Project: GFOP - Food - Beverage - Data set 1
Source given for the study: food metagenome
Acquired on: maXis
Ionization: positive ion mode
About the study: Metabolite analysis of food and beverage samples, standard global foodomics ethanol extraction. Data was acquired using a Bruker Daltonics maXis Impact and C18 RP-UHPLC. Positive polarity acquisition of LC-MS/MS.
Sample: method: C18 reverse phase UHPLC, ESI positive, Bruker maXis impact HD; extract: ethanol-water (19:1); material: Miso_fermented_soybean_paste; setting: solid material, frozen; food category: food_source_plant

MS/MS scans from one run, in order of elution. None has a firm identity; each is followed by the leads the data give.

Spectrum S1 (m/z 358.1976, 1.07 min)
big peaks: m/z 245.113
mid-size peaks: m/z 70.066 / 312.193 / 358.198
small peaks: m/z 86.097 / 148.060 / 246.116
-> Tentatively Ile-Pro-Glu, CCC(C)C(N)C(=O)N1CCCC1C(=O)NC(CCC(=O)O)C(=O)O or a related isomer (C16H27N3O6, [M+H]+).
Fragment ions: 70.066 C4H8N+; 86.097 C5H12N+; 148.060 C5H10NO4+; 245.113 C10H17N2O5+ (loss of C6H11NO); 358.198 precursor
Ranked candidates for C16H27N3O6 [M+H]+: Ile-Pro-Glu, CCC(C)C(N)C(=O)N1CCCC1C(=O)NC(CCC(=O)O)C(=O)O, p=0.12; Leu-Pro-Glu, CC(C)CC(N)C(=O)N1CCCC1C(=O)NC(CCC(=O)O)C(=O)O, p=0.10; other, p=0.78

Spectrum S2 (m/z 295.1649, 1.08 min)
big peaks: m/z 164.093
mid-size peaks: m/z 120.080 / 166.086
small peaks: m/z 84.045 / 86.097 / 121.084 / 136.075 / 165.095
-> The ion is C15H23N2O4+.

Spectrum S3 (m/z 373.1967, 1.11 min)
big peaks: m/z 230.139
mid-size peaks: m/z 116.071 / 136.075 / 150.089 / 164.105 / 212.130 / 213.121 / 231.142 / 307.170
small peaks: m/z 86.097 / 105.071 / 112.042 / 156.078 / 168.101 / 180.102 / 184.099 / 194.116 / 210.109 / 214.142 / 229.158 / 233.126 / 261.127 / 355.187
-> Likely formula C17H28N2O7 ([M+H]+, ion C17H29N2O7+). Class: Carboxylic acids and derivatives.
Fragment ions: 86.097 C5H12N+; 116.071 C5H10NO2+; 136.075 C8H10NO+; 168.101 C9H14NO2+; 180.102 C10H14NO2+ (loss of C7H15NO5); 212.130 C14H16N2+•; 229.158 C16H21O+ (loss of CH8N2O6); 230.139 C11H20NO4+ (loss of C6H9NO3)

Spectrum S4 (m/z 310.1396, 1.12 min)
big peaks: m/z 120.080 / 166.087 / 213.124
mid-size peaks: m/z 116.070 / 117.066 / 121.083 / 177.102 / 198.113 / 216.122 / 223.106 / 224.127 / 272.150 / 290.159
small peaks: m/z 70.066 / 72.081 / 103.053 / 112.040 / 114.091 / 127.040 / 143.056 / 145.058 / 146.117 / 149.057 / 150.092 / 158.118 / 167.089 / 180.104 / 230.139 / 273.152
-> Tentatively Ser-Gly-Phe, NC(CO)C(=O)NCC(=O)NC(Cc1ccccc1)C(=O)O or a related isomer (C14H19N3O5, [M+H]+). A better scan would help confirm this.
Fragment ions: 70.066 C4H8N+; 72.081 C4H10N+; 103.053 C8H7+; 112.040 C5H6NO2+ (loss of C9H14N2O3); 114.091 C6H12NO+ (loss of C8H8N2O4); 116.070 C5H10NO2+ (loss of C9H10N2O3); 117.066 C4H9N2O2+ (loss of C10H11NO3); 120.080 C8H10N+ (loss of C6H10N2O5); 127.040 C6H7O3+ (loss of C8H13N3O2); 146.117 C7H16NO2+ (loss of C7H4N2O3); 158.118 C8H16NO2+ (loss of C6H4N2O3); 166.087 C9H12NO2+ (loss of C5H8N2O3); 177.102 C10H13N2O+ (loss of C4H7NO4); 213.124 C10H17N2O3+ (loss of C4H3NO2); 216.122 C10H18NO4+ (loss of C4H2N2O)
Ranked candidates for C14H19N3O5 [M+H]+: Ser-Gly-Phe, NC(CO)C(=O)NCC(=O)NC(Cc1ccccc1)C(=O)O, p=0.69; other, p=0.31

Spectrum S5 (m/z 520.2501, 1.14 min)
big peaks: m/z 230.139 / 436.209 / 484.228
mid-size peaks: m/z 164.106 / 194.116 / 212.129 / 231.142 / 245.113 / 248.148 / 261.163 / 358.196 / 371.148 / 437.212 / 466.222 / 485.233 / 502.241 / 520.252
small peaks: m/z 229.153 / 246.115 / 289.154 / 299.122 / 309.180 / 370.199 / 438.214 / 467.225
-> Likely formula C22H37N3O11 ([M+H]+, ion C22H38N3O11+). Class: Carboxylic acids and derivatives.
Fragment ions: 164.106 C10H14NO+; 212.129 C11H18NO3+; 230.139 C11H20NO4+; 245.113 C10H17N2O5+; 248.148 C11H22NO5+; 261.163 C20H21+; 309.180 C16H25N2O4+; 358.196 C16H28N3O6+ (loss of C6H10O5); 371.148 C21H23O6+ (loss of CH15N3O5); 484.228 C22H34N3O9+ (loss of 2 H2O); 520.252 precursor

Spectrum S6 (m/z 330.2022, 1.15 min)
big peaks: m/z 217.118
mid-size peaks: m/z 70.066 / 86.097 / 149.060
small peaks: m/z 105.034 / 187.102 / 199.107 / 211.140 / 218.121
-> Tentatively Ile-Pro-Thr, CCC(C)C(N)C(=O)N1CCCC1C(=O)NC(C(=O)O)C(C)O or a related isomer (C15H27N3O5, [M+H]+).
Fragment ions: 70.066 C4H8N+; 86.097 C5H12N+; 105.034 C7H5O+; 149.060 C9H9O2+ (loss of C6H19N3O3); 199.107 C9H15N2O3+ (loss of C6H13NO2); 217.118 C9H17N2O4+ (loss of C6H11NO)
Ranked candidates for C15H27N3O5 [M+H]+: Ile-Pro-Thr, CCC(C)C(N)C(=O)N1CCCC1C(=O)NC(C(=O)O)C(C)O, p=0.17; Leu-Pro-Thr, CC(C)CC(N)C(=O)N1CCCC1C(=O)NC(C(=O)O)C(C)O, p=0.04; other, p=0.79

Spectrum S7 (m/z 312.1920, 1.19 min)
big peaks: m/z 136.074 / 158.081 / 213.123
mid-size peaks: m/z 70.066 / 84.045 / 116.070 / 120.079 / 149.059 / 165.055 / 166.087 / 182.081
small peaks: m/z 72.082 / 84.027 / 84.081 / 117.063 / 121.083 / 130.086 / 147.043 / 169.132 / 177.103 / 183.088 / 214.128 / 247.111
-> Likely Val-pro-pro, CC(C)C(N)C(=O)N1CCCC1C(=O)N1CCCC1C(=O)O or a close isomer (C15H25N3O4, [M+H]+).
Fragment ions: 70.066 C4H8N+; 84.045 C4H6NO+; 84.081 C5H10N+; 116.070 C5H10NO2+ (loss of C10H16N2O2); 130.086 C6H12NO2+ (loss of C9H14N2O2); 147.043 C9H7O2+ (loss of C6H19N3O2); 149.059 C9H9O2+ (loss of C6H17N3O2); 158.081 C7H12NO3+ (loss of C8H14N2O); 165.055 C9H9O3+ (loss of C6H17N3O); 169.132 C9H17N2O+ (loss of C6H9NO3); 177.103 C10H13N2O+ (loss of C5H13NO3); 182.081 C9H12NO3+ (loss of C6H14N2O); 213.123 C10H17N2O3+ (loss of C5H9NO)
Ranked candidates for C15H25N3O4 [M+H]+: Val-pro-pro, CC(C)C(N)C(=O)N1CCCC1C(=O)N1CCCC1C(=O)O, p=0.43; CCCC(N)C(=O)N1CCCC1C(=O)N1CCCC1C(=O)O (in silico), p=0.03; other, p=0.54

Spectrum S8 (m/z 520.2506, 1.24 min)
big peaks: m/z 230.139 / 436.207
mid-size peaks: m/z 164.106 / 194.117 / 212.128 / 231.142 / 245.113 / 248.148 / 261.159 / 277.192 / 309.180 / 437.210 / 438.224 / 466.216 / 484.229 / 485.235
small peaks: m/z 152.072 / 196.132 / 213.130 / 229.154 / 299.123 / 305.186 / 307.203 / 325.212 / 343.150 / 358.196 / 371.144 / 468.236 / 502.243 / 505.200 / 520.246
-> Likely formula C22H37N3O11 ([M+H]+, ion C22H38N3O11+). Class: Carboxylic acids and derivatives.
Fragment ions: 164.106 C10H14NO+; 194.117 C11H16NO2+; 196.132 C11H18NO2+; 212.128 C11H18NO3+; 229.154 C11H21N2O3+; 230.139 C11H20NO4+; 245.113 C10H17N2O5+; 248.148 C11H22NO5+; 261.159 C15H21N2O2+; 277.192 C16H25N2O2+; 299.123 C13H19N2O6+; 305.186 C17H25N2O3+; 309.180 C16H25N2O4+; 325.212 C17H29N2O4+ (loss of C5H9NO7); 343.150 C15H23N2O7+ (loss of C7H15NO4); 358.196 C16H28N3O6+ (loss of C6H10O5); 371.144 C16H23N2O8+ (loss of C6H15NO3); 436.207 C21H30N3O7+ (loss of CH8O4); 466.216 C19H34N2O11+•; 484.229 C22H34N3O9+ (loss of 2 H2O); 520.246 precursor

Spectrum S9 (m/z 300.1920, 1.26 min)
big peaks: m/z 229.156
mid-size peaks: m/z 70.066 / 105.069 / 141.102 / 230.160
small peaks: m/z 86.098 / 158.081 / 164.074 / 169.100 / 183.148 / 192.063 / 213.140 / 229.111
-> Likely formula C14H25N3O4 ([M+H]+, ion C14H26N3O4+).

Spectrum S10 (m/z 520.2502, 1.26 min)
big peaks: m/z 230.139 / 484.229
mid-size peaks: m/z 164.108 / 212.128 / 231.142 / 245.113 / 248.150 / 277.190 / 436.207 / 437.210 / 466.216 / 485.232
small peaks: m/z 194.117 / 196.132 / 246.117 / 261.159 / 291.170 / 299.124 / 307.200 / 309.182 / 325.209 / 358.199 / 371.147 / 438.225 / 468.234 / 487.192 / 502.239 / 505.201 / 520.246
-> Likely formula C22H37N3O11 ([M+H]+, ion C22H38N3O11+). Class: Carboxylic acids and derivatives.
Fragment ions: 194.117 C11H16NO2+; 196.132 C11H18NO2+; 212.128 C11H18NO3+; 230.139 C11H20NO4+; 245.113 C10H17N2O5+; 248.150 C11H22NO5+; 261.159 C15H21N2O2+; 291.170 C16H23N2O3+; 299.124 C13H19N2O6+; 436.207 C21H30N3O7+ (loss of CH8O4); 466.216 C19H34N2O11+•; 484.229 C22H34N3O9+ (loss of 2 H2O); 502.239 C22H36N3O10+ (loss of H2O); 520.246 precursor

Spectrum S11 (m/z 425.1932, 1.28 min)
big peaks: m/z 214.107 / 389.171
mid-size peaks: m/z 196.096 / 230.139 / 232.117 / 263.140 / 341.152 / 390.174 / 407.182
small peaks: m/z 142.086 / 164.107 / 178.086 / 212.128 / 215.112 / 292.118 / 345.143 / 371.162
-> Tentative composition C20H29N2O8+.
Fragment ions: 142.086 C7H12NO2+; 164.107 C10H14NO+; 178.086 C10H12NO2+; 196.096 C10H14NO3+; 212.128 C11H18NO3+; 214.107 C10H16NO4+; 230.139 C11H20NO4+ (loss of C9H9NO4); 232.117 C10H18NO5+ (loss of C10H11NO3); 263.140 C14H19N2O3+ (loss of C6H10O5); 292.118 C15H18NO5+ (loss of C5H11NO3); 389.171 C20H25N2O6+ (loss of 2 H2O)
Ranked candidates for C20H28N2O8 [M+H]+: O=C(O)C(Cc1ccccc1)NC(=O)C1CCCN1CC1(O)OC(CO)C(O)C1O (in silico), p=0.09; O=C(O)C(Cc1ccccc1)NC(=O)C1CCCN1CC(=O)C(O)C(O)C(O)CO (in silico), p=0.04; other, p=0.87

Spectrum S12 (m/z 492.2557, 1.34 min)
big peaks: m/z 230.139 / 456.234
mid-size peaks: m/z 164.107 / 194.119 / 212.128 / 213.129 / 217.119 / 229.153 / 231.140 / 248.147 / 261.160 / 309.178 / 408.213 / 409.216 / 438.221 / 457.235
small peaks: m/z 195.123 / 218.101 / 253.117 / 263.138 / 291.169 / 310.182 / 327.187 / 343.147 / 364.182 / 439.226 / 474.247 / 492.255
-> Tentative composition C21H38N3O10+.
Fragment ions: 164.107 C10H14NO+; 212.128 C11H18NO3+; 218.101 C9H16NO5+; 230.139 C11H20NO4+; 253.117 C12H17N2O4+; 261.160 C15H21N2O2+; 263.138 C14H19N2O3+; 408.213 C20H30N3O6+ (loss of CH8O4); 456.234 C21H34N3O8+ (loss of 2 H2O); 492.255 precursor

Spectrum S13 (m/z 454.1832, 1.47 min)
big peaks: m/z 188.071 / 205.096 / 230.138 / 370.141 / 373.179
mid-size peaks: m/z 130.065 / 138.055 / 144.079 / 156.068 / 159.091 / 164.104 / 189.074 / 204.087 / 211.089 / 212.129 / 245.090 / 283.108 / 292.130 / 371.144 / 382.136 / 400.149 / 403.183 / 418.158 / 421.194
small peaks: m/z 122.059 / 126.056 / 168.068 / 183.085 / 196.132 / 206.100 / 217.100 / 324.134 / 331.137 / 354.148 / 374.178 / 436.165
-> Neutral losses: C6H10O5 to 292.130. Low-mass fragments fit 138.055 C7H8NO2+, 130.065 C9H8N+. Often a marker: 130.065 (indole methylene); isomers are possible.

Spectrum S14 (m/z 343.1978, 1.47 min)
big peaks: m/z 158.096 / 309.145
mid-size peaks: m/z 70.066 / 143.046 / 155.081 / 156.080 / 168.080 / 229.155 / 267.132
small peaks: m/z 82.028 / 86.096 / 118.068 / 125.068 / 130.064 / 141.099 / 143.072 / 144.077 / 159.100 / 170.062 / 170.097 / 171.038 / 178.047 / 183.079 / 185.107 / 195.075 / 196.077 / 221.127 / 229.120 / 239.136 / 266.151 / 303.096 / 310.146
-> Tentative composition C15H27N4O5+. Another ion of the same compound would help confirm this.
Fragment ions: 70.066 C4H8N+; 82.028 C4H4NO+; 86.096 C5H12N+; 143.046 C5H7N2O3+; 144.077 C5H10N3O2+ (loss of C10H17NO3); 155.081 C7H11N2O2+ (loss of C8H16N2O3); 156.080 C11H10N+ (loss of C4H17N3O5); 158.096 C11H12N+ (loss of C4H15N3O5); 168.080 C12H10N+ (loss of C3H17N3O5); 170.097 C12H12N+ (loss of C3H15N3O5); 183.079 C13H11O+ (loss of C2H16N4O4); 185.107 C12H13N2+ (loss of C3H14N2O5); 221.127 C12H17N2O2+ (loss of C3H10N2O3); 229.155 C11H21N2O3+ (loss of C4H6N2O2)

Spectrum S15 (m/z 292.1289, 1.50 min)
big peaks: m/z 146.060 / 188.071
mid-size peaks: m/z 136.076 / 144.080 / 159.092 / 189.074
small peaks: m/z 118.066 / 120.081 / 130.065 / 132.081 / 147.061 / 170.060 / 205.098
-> Tentatively NC(CO)C(=O)NC(Cc1c[nH]c2ccccc12)C(=O)O or a related isomer (C14H17N3O4, [M+H]+). Class: Carboxylic acids and derivatives.
Fragment ions: 118.066 C8H8N+ (loss of C6H10N2O4); 120.081 C8H10N+ (loss of C6H8N2O4); 130.065 C9H8N+ (loss of C5H10N2O4); 132.081 C9H10N+ (loss of C5H8N2O4); 136.076 C8H10NO+ (loss of C6H8N2O3); 144.080 C10H10N+ (loss of C4H8N2O4); 146.060 C9H8NO+ (loss of C5H10N2O3); 159.092 C10H11N2+ (loss of C4H7NO4); 170.060 C11H8NO+ (loss of C3H10N2O3); 188.071 C11H10NO2+ (loss of C3H8N2O2); 205.098 C11H13N2O2+ (loss of C3H5NO2)
Ranked candidates for C14H17N3O4 [M+H]+: NC(CO)C(=O)NC(Cc1c[nH]c2ccccc12)C(=O)O, p=0.68; other, p=0.32

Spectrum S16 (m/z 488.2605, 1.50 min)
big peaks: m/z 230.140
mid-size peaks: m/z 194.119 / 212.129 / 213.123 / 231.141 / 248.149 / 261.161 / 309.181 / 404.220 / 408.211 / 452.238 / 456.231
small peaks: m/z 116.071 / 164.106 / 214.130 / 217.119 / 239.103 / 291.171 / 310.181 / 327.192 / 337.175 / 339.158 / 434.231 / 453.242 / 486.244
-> Likely formula C22H37N3O9 ([M+H]+, ion C22H38N3O9+).
